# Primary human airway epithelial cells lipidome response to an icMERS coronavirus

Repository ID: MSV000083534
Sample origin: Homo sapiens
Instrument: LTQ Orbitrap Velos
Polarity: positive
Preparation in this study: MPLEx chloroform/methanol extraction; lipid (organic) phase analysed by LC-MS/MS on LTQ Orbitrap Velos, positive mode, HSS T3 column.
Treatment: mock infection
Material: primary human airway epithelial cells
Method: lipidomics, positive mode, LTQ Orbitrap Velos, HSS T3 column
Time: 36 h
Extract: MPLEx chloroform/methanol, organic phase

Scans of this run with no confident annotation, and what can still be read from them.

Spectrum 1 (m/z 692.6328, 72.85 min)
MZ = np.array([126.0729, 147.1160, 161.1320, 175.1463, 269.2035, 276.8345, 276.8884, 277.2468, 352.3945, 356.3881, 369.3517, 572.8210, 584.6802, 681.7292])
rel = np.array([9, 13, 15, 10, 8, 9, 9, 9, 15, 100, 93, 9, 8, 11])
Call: Best ion formula, uncertain: C47H82NO2+. A better scan would help confirm this. (p = 0.74).
Peak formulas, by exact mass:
  m/z 147.1160 C11H15+
  m/z 161.1320 C12H17+
  m/z 352.3945 C24H50N+
  m/z 356.3881 C23H50NO+
  m/z 369.3517 C27H45+

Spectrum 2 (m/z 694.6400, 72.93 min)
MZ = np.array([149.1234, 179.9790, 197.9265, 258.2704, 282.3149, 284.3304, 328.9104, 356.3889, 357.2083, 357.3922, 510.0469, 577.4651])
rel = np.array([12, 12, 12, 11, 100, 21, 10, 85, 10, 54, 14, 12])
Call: Best ion formula, uncertain: C47H82NO2+. Class: Steroids and steroid derivatives. What was isolated is the M+2 isotope of that ion. (p = 0.83)

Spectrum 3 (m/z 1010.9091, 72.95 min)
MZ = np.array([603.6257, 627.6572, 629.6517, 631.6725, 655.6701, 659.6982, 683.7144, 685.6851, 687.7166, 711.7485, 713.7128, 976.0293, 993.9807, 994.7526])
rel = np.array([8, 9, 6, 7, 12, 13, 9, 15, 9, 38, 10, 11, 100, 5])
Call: Best ion formula, uncertain: C65H120NO6+. Some main peaks are unassigned, so the spectrum may be mixed.

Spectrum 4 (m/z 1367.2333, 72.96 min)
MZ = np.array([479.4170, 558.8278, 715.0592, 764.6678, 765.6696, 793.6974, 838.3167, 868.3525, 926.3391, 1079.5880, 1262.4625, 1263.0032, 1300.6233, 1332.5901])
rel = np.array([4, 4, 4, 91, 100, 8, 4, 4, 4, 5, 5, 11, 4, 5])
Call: Best ion formula, uncertain: C94H160NO4+. Another ion of the same compound would help confirm this. Some main peaks are unassigned, so the spectrum may be mixed.

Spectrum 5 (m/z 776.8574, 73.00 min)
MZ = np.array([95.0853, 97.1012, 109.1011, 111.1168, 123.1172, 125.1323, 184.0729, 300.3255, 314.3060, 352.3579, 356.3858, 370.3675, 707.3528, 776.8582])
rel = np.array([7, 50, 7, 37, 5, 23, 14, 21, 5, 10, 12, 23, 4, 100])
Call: Fragments with one fitting formula: 125.1323 C9H17+, 123.1172 C9H15+, 111.1168 C8H15+, 109.1011 C8H13+, 97.1012 C7H13+, 95.0853 C7H11+. No formula scored well. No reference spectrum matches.

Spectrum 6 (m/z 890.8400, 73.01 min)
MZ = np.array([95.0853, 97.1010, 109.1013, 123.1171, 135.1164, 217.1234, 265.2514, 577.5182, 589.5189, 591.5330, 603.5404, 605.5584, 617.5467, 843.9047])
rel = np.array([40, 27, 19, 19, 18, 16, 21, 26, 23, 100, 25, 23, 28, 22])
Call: Fragments with one fitting formula: 135.1164 C10H15+, 123.1171 C9H15+, 109.1013 C8H13+, 97.1010 C7H13+, 95.0853 C7H11+. No formula scored well. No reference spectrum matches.

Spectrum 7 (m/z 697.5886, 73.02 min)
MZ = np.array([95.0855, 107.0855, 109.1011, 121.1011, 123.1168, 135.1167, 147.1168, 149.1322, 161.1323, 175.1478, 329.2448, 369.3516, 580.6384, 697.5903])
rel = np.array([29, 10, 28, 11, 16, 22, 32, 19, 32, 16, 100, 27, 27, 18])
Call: A weak lead: CE 20:3, C47H78O2, [M+Na]+. (p = 0.52).
Peak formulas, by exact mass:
  m/z 95.0855 C7H11+
  m/z 107.0855 C8H11+
  m/z 109.1011 C8H13+
  m/z 121.1011 C9H13+
  m/z 123.1168 C9H15+
  m/z 135.1167 C10H15+
  m/z 147.1168 C11H15+
  m/z 149.1322 C11H17+
  m/z 161.1323 C12H17+
  m/z 175.1478 C13H19+
  m/z 329.2448 C20H34NaO2+
  m/z 697.5903 C47H78NaO2+ precursor

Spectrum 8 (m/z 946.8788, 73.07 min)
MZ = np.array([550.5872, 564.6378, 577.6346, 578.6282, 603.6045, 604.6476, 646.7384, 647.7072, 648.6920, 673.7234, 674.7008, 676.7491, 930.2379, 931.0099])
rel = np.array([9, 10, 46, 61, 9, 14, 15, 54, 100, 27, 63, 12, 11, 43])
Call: Composition C60H116NO6+; not identified further.
